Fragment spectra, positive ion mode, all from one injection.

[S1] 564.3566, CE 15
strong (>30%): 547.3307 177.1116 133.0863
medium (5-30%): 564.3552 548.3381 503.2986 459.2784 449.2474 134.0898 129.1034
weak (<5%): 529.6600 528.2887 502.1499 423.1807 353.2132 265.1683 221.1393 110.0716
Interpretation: Likely dodecaethylene glycol, OCCOCCOCCOCCOCCOCCOCCOCCOCCOCCOCCOCCO (C24H50O13, [M+NH4]+). (p = 0.80). Observed at 8.9 min.
Annotated peaks: m/z 133.0863 C6H13O3+ (*CCOCCOCCO); m/z 177.1116 C8H17O4+ (*CCOCCOCCOCCO); m/z 459.2784 C20H43O11+ (*OCCOCCOCCOCCOCCOCCOCCOCCOCCOCCO); m/z 547.3307 C24H51O13+ (NH3 lost); m/z 564.3552 precursor
Candidates for C24H50O13 [M+NH4]+, with the chance of each: dodecaethylene glycol, OCCOCCOCCOCCOCCOCCOCCOCCOCCOCCOCCOCCO, p=80%; something else, p=20%

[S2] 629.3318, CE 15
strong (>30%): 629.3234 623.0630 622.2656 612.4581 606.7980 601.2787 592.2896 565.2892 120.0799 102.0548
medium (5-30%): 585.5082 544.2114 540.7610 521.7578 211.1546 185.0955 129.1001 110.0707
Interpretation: Fragments with one fitting formula: 102.0548 C4H8NO2+. The spectrum may be mixed. Observed at 8.9 min.

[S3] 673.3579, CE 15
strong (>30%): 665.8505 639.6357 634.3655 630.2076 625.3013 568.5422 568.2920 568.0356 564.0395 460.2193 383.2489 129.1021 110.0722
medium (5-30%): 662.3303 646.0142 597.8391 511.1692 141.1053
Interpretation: Unknown. The spectrum may be mixed. Observed at 9.0 min.

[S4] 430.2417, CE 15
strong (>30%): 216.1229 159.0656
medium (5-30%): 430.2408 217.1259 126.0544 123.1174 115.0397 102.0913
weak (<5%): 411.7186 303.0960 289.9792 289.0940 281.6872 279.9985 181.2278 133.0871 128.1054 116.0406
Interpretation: [M+H]+ of C21H35NO8; a weak lead is COC(=O)CCC(=O)OCCN1C(C)(C)CC(OC(=O)CCC(=O)OC)CC1(C)C or something close to it. (p = 0.52). Observed at 9.2 min.
Annotated peaks: m/z 102.0913 C5H12NO+; m/z 115.0397 C5H7O3+; m/z 123.1174 C9H15+; m/z 126.0544 C6H8NO2+; m/z 159.0656 C7H11O4+; m/z 216.1229 C10H18NO4+; m/z 430.2408 precursor
Candidates for C21H35NO8 [M+H]+, with the chance of each: COC(=O)CCC(=O)OCCN1C(C)(C)CC(OC(=O)CCC(=O)OC)CC1(C)C, p=42%; something else, p=58%

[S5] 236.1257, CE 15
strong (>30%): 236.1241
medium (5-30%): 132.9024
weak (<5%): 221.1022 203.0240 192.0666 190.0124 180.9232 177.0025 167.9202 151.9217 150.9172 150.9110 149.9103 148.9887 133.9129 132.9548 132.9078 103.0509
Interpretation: Not annotated. Observed at 9.3 min.

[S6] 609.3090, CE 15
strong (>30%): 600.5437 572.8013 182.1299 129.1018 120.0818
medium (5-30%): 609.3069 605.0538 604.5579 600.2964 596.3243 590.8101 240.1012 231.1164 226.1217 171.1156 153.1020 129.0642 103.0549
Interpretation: Fragments with one fitting formula: 120.0818 C8H10N+, 103.0549 C8H7+. Often a marker: 120.0818 (phenylalanine immonium); isomers are possible. The spectrum may be mixed. Observed at 9.5 min.

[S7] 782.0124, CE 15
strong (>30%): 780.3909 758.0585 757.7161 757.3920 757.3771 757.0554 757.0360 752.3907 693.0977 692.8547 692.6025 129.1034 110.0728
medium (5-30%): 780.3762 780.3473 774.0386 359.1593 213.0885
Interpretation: Fragments with one fitting formula: 129.1034 C6H13N2O+. The spectrum may be mixed. Observed at 9.5 min.

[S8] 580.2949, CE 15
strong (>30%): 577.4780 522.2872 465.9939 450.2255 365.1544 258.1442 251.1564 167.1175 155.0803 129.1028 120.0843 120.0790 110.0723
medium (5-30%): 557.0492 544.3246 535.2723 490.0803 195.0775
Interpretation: No annotation. The spectrum may be mixed. Observed at 9.5 min.

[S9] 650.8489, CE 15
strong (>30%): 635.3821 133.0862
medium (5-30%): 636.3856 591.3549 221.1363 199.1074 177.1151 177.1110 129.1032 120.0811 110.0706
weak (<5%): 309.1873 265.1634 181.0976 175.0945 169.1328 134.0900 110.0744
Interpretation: Fragments with one fitting formula: 129.1032 C6H13N2O+, 120.0811 C8H10N+. The spectrum may be mixed. Observed at 9.6 min.

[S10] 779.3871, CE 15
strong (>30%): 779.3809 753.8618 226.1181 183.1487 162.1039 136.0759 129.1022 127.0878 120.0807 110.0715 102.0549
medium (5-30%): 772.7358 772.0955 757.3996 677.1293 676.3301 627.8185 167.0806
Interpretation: Fragments with one fitting formula: 127.0878 C6H11N2O+, 120.0807 C8H10N+, 102.0549 C4H8NO2+. Often a marker: 120.0807 (phenylalanine immonium); isomers are possible. The spectrum may be mixed. Observed at 9.6 min.

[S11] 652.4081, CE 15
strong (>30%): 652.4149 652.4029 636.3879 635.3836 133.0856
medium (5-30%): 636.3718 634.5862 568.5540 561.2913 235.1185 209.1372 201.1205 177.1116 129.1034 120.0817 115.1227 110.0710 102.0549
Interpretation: Likely HO-PEG14-OH, OCCOCCOCCOCCOCCOCCOCCOCCOCCOCCOCCOCCOCCOCCO or a close isomer (C28H58O15, [M+NH4]+). (p = 0.73). Observed at 9.6 min.
Annotated peaks: m/z 133.0856 C6H13O3+; m/z 177.1116 C8H17O4+; m/z 209.1372 C9H21O5+; m/z 235.1185 C10H19O6+; m/z 635.3836 C28H59O15+ (NH3 lost); m/z 652.4149 precursor
Candidates for C28H58O15 [M+NH4]+, with the chance of each: HO-PEG14-OH, OCCOCCOCCOCCOCCOCCOCCOCCOCCOCCOCCOCCOCCOCCO, p=47%; something else, p=53%

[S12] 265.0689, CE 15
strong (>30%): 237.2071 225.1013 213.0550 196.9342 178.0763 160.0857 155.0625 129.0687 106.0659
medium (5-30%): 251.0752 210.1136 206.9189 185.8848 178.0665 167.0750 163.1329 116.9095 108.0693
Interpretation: The ion is C12H10N4NaO2+. Another ion of the same compound would help confirm this. Some main peaks are unassigned, so the spectrum may be mixed. Observed at 9.7 min.

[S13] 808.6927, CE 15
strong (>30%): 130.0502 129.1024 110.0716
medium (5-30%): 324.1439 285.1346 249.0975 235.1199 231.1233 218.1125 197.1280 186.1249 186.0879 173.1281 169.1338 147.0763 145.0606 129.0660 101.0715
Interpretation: Fragments with one fitting formula: 130.0502 C5H8NO3+, 101.0715 C4H9N2O+. The spectrum may be mixed. Observed at 9.7 min.

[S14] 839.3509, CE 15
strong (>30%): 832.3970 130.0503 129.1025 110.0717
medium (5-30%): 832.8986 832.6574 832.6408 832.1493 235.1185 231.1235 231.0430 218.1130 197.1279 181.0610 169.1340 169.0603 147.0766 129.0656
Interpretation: Fragments with one fitting formula: 130.0503 C5H8NO3+. The spectrum may be mixed. Observed at 9.7 min.

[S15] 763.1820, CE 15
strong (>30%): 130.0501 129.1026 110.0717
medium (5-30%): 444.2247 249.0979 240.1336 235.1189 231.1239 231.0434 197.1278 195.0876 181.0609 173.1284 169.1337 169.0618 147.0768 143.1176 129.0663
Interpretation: Fragments with one fitting formula: 130.0501 C5H8NO3+. The spectrum may be mixed. Observed at 9.8 min.

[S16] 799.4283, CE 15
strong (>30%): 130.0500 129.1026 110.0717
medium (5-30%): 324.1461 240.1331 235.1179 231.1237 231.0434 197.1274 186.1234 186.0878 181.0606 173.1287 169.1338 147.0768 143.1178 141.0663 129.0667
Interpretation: Fragments with one fitting formula: 130.0500 C5H8NO3+. The spectrum may be mixed. Observed at 9.8 min.

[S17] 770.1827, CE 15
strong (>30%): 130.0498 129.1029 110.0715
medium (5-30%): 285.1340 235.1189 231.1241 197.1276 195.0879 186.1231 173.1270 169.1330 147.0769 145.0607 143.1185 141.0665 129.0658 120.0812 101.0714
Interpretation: Fragments with one fitting formula: 130.0498 C5H8NO3+, 120.0812 C8H10N+, 101.0714 C4H9N2O+. The spectrum may be mixed. Observed at 9.8 min.

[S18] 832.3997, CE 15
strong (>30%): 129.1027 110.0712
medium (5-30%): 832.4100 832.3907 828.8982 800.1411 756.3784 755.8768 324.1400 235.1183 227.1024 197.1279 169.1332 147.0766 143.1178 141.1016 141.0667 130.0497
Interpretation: Reads as multiply charged ion. Another ion of the same compound would help confirm this. (p = 0.90) The spectrum may be mixed. Observed at 9.8 min.

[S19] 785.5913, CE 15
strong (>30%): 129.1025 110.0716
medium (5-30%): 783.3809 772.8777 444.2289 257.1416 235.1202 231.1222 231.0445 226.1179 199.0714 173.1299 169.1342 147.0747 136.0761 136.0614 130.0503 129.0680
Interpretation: Fragments with one fitting formula: 130.0503 C5H8NO3+. The spectrum may be mixed. Observed at 9.8 min.

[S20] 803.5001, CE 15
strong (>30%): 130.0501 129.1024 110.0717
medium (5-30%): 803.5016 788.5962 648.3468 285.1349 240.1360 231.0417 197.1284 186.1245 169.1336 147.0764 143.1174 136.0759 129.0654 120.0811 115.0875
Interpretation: Fragments with one fitting formula: 130.0501 C5H8NO3+, 120.0811 C8H10N+, 115.0875 C5H11N2O+. Often a marker: 120.0811 (phenylalanine immonium); isomers are possible. The spectrum may be mixed. Observed at 9.8 min.

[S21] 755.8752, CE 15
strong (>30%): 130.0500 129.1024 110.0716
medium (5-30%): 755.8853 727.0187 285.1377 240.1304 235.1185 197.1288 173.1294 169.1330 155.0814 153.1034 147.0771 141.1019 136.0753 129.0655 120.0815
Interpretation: Reads as multiply charged ion. Another ion of the same compound would help confirm this. (p = 0.90) The spectrum may be mixed. Observed at 9.8 min.

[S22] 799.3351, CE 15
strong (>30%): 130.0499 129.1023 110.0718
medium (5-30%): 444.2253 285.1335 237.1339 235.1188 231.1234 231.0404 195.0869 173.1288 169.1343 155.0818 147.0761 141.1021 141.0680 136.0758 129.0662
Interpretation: Fragments with one fitting formula: 147.0761 C5H11N2O3+, 130.0499 C5H8NO3+. The spectrum may be mixed. Observed at 9.9 min.

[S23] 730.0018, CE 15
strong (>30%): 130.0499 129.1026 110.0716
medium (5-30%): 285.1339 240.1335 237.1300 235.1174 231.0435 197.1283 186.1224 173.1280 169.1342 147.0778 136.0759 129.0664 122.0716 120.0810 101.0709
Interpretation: Fragments with one fitting formula: 130.0499 C5H8NO3+, 120.0810 C8H10N+, 101.0709 C4H9N2O+. Often a marker: 120.0810 (phenylalanine immonium); isomers are possible. The spectrum may be mixed. Observed at 9.9 min.

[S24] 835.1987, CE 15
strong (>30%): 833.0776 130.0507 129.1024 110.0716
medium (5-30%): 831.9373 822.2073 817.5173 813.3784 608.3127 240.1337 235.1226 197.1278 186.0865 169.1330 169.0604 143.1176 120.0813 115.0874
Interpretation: Fragments with one fitting formula: 130.0507 C5H8NO3+, 120.0813 C8H10N+, 115.0874 C5H11N2O+. Often a marker: 120.0813 (phenylalanine immonium); isomers are possible. The spectrum may be mixed. Observed at 9.9 min.

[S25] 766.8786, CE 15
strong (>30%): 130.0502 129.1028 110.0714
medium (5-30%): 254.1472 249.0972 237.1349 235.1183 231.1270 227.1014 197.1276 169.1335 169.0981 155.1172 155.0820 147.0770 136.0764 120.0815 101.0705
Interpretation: Reads as multiply charged ion. Another ion of the same compound would help confirm this. (p = 0.90) The spectrum may be mixed. Observed at 9.9 min.

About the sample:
Instrument: Waters SYNAPT G2-S
